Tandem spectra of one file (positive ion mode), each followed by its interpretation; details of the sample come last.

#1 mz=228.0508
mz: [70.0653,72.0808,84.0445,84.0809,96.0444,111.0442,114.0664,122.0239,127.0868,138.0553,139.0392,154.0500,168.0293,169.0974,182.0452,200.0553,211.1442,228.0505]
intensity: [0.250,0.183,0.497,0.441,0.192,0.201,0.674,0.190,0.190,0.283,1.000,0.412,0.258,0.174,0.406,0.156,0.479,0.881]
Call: Ion C9H10NO6+, likely [M+H]+ of C9H9NO6; structure open. Confidence 0.75. Elutes at 1.1 min.

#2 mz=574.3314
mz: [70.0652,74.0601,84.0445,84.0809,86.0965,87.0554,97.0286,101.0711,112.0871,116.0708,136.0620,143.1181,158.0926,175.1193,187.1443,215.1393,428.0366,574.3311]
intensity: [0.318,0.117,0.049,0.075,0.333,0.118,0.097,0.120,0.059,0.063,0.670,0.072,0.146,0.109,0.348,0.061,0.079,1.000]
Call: Ion C23H44N9O8+, likely [M+H]+ of C23H43N9O8; structure open. This scan alone may not settle the call. Confidence 0.85. Elutes at 1.1 min.
Chance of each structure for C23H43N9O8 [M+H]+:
  CC(C)CC(NC(=O)C(N)C(C)O)C(=O)NC(CC(N)=O)C(=O)NC(C)C(=O)NC(CCCNC(=N)N)C(=O)O (in silico) 0.11
  something else 0.89

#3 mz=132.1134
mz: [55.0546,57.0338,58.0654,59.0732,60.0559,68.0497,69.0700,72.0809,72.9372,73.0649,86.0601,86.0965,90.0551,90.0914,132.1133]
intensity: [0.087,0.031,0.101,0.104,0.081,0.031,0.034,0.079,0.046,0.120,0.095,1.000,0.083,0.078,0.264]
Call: Ion C5H14N3O+, likely [M+H]+ of C5H13N3O; structure open. Elutes at 1.1 min.

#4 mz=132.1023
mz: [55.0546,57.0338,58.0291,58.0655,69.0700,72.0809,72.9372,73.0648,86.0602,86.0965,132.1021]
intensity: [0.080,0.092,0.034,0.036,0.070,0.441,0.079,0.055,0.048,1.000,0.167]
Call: [M+H]+ of C6H13NO2; a weak lead is Leucine, CC(C)CC(N)C(=O)O or something close to it. Confidence 0.52. Elutes at 1.2 min.
Chance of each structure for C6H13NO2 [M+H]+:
  Leucine, CC(C)CC(N)C(=O)O 0.52
  Isoleucine, CCC(C)C(N)C(=O)O 0.09
  something else 0.39

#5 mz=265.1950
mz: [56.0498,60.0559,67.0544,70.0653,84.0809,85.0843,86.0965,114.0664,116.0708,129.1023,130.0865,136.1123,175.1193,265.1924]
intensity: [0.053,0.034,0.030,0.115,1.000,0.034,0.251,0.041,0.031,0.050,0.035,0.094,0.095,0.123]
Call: Ranked ion formulas (unconfirmed): C12H29N2O2S+ (score 0.28, explains 74%). By mass alone: 86.0965 C5H12N+, 56.0498 C3H6N+. Commonly read as 86.0965 (leucine or isoleucine immonium), though other structures fit. Elutes at 1.2 min.

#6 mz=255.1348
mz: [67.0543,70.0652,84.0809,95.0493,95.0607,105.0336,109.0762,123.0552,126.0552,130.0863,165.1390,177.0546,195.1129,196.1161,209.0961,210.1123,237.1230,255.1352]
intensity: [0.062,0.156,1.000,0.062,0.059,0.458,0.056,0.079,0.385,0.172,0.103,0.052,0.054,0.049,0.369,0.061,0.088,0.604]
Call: Tentative composition C12H19N2O4+. Possibly formed in the source. Confidence 0.81. Elutes at 1.3 min.

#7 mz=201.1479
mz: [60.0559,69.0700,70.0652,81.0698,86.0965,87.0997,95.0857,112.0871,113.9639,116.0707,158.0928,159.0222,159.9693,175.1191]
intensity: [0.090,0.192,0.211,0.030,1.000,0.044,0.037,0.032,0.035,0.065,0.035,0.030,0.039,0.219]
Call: By mass alone: 69.0700 C5H9+. Elutes at 1.4 min.

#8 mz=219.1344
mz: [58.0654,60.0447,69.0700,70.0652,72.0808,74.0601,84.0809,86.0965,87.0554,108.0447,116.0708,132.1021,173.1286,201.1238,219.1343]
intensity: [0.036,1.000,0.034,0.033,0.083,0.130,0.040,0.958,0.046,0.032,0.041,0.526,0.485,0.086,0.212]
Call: Ion C9H19N2O4+, likely [M+H]+ of C9H18N2O4; structure open. Confidence 0.97. Elutes at 1.4 min.
Chance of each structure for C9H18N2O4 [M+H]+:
  Serylleucine, CC(C)CC(NC(=O)C(N)CO)C(=O)O 0.30
  Ser-Ile, CCC(C)C(NC(=O)C(N)CO)C(=O)O 0.13
  something else 0.57

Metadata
Sample origin: Mus musculus
Instrument: Q Exactive
Sample: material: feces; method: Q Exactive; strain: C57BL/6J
Title: Hyperglycemic Gut Antibiotic Resilience
Accession: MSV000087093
